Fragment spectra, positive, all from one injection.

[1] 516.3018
large (> 15 %): [516.3027 [C22H46NO12+ (precursor)],500.2756,499.2742 [C22H43O12+],133.0867 [C6H13O3+],89.0594 [C4H9O2+]]
small (≤ 15 %): [501.2815,499.1283,455.2506,411.2227,305.1557,287.1497,261.1354,243.1262,177.1120 [C8H17O4+],155.0716,131.0712,111.0439 [C6H7O2+],99.0441,87.0435 [C4H7O2+]]
Interpretation: Ion C22H46NO12+, likely [M+NH4]+ of C22H42O12; structure open. (p = 0.82). Elutes at 2.7 min.
Possible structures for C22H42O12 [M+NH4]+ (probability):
OCCOCCOCCOCCOC1COC2C(OCCOCCOCCOCCO)COC12 (46%)
O=C(CCCCC(=O)OCCOCCOCCOCCO)OCCOCCOCCOCCO (7%)
other (47%)

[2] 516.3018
large (> 15 %): [516.3002 [C22H46NO12+ (precursor)],500.2815,499.2753 [C22H43O12+],133.0865 [C6H13O3+]]
small (≤ 15 %): [513.1910,501.2749,499.2262,499.1012,460.2964,455.3700,431.9658,411.2206,383.0020,367.1972,363.0652,326.0657,320.1371,298.0916,268.0938,262.1395,248.1333,243.1215,233.1262,219.1270,219.0917,195.1246,177.1154,173.0797,156.0750,155.0703 [C8H11O3+],151.0905,129.0528,125.0568,111.0462,89.0577,87.0456]
Interpretation: Ion C22H46NO12+, likely [M+NH4]+ of C22H42O12; structure open. (p = 0.78). Elutes at 2.7 min.
Possible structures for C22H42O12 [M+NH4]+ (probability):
OCCOCCOCCOCCOC1COC2C(OCCOCCOCCOCCO)COC12 (46%)
O=C(CCCCC(=O)OCCOCCOCCOCCO)OCCOCCOCCOCCO (7%)
other (47%)

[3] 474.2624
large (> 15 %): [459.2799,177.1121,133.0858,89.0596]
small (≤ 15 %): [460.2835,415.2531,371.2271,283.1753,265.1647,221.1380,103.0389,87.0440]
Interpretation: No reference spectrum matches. Formula: undetermined. Fragments with one fitting formula: 133.0858 C6H13O3+, 89.0596 C4H9O2+. Elutes at 2.7 min.

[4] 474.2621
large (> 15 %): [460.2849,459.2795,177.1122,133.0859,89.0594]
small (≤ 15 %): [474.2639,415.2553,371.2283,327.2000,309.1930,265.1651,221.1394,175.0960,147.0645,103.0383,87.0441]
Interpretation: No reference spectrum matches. Formula: undetermined. Fragments with one fitting formula: 133.0859 C6H13O3+, 89.0594 C4H9O2+. Elutes at 2.7 min.

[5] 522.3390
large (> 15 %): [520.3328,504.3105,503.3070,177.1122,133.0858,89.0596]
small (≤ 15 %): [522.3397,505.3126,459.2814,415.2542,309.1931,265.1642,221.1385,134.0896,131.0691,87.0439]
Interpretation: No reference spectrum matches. Formula: undetermined. Fragments with one fitting formula: 133.0858 C6H13O3+, 89.0596 C4H9O2+. Elutes at 2.8 min.

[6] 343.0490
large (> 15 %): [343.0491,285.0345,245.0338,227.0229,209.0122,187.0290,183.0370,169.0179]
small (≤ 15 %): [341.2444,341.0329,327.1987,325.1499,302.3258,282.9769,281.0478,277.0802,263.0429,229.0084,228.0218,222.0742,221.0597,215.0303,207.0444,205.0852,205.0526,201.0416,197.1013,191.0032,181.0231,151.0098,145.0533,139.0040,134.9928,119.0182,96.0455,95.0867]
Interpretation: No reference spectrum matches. Formula candidates: C14H13ClFN2O5+ (66% of fragment height). Elutes at 2.8 min.

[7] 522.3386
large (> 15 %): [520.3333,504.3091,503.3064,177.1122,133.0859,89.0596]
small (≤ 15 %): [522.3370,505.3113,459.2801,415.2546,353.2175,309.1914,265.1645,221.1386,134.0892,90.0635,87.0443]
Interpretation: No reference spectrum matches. Formula: undetermined. Fragments with one fitting formula: 133.0859 C6H13O3+, 89.0596 C4H9O2+. Elutes at 2.8 min.

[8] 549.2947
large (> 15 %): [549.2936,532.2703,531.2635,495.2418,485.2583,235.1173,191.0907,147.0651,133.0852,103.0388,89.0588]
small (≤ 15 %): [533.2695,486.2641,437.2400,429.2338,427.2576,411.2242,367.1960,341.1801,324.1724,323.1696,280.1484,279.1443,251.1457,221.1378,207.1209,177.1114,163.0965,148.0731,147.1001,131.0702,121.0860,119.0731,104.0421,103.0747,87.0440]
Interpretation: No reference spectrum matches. Formula: undetermined. Fragments with one fitting formula: 163.0965 C7H15O4+, 147.0651 C6H11O4+, 131.0702 C6H11O3+, 121.0860 C5H13O3+, 103.0388 C4H7O3+, 87.0440 C4H7O2+. Elutes at 2.8 min.

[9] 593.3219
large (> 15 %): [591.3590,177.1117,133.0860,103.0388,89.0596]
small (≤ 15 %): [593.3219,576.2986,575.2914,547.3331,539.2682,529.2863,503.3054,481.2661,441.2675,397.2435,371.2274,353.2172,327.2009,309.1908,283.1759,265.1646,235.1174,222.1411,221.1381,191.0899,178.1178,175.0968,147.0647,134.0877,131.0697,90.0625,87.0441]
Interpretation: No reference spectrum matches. Formula: undetermined. Fragments with one fitting formula: 133.0860 C6H13O3+, 103.0388 C4H7O3+, 89.0596 C4H9O2+, 87.0441 C4H7O2+. Elutes at 2.9 min.

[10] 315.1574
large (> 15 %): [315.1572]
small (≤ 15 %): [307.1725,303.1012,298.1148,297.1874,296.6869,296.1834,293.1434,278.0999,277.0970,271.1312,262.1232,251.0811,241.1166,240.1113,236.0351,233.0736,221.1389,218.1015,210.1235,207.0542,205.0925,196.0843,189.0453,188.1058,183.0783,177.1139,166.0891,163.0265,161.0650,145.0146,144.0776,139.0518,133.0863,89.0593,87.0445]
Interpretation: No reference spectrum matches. Formula: undetermined. Fragments with one fitting formula: 133.0863 C6H13O3+, 89.0593 C4H9O2+. Elutes at 2.9 min.

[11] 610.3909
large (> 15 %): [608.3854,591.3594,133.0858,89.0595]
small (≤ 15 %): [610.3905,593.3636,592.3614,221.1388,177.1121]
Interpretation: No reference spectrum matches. Formula: undetermined. Fragments with one fitting formula: 133.0858 C6H13O3+, 89.0595 C4H9O2+. Elutes at 2.9 min.

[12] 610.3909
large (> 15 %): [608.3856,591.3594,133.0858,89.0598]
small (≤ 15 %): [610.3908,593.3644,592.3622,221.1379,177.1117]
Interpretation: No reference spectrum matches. Formula: undetermined. Fragments with one fitting formula: 133.0858 C6H13O3+, 89.0598 C4H9O2+. Elutes at 3.0 min.

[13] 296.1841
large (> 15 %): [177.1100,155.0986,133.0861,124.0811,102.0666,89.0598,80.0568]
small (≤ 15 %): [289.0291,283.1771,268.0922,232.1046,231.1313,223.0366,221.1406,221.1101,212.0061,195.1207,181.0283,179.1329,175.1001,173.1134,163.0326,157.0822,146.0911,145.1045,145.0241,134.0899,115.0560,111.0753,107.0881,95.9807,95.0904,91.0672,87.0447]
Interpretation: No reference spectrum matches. Formula: undetermined. Fragments with one fitting formula: 133.0861 C6H13O3+, 89.0598 C4H9O2+. Elutes at 3.0 min.

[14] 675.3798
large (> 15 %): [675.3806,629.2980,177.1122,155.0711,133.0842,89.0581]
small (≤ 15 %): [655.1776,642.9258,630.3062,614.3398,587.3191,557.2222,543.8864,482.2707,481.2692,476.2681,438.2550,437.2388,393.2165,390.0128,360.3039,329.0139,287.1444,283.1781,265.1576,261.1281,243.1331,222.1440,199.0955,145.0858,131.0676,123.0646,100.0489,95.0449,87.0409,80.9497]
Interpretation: Ion formula probably C30H59O16+. This scan alone may not settle the call. Elutes at 3.0 min.

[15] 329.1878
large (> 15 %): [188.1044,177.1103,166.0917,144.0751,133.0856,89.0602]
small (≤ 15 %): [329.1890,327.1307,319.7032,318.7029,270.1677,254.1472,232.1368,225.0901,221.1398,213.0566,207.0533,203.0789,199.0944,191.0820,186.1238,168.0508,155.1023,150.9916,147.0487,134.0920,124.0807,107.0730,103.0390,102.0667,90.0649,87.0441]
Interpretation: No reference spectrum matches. Formula: undetermined. Fragments with one fitting formula: 133.0856 C6H13O3+, 103.0390 C4H7O3+, 87.0441 C4H7O2+. Elutes at 3.0 min.

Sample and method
Species: Homo sapiens
Mass spectrometer: maXis
Study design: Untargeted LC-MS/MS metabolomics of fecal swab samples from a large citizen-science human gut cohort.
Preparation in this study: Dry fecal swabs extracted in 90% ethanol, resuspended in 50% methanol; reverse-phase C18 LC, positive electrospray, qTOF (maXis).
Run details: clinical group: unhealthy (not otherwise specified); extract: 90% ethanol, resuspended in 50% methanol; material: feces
Project: AmericanGut3K dataset
Repository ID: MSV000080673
